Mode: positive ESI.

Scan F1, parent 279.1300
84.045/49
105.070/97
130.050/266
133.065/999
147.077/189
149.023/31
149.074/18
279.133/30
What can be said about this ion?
Formula candidates: C9H19N4O6+ 0.78. The first would be C9H18N4O6 as [M+H]+. Under C9H19N4O6+: main product ions: 147.077 C5H11N2O3+, 130.050 C5H8NO3+, 84.045 C4H6NO+. RT = 1.6 min

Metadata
Organism: Cucumis melo
Instrument: Q Exactive
Extract: methanol
Treatment: untreated seeds (control)
Time: 5 days after seed treatment
Material: radicle section (root)
Root section: mitad
Project: Roots metabolome analysis bacteria
Tags: roots, muskmelon, bacillus subtilis, pgp
MassIVE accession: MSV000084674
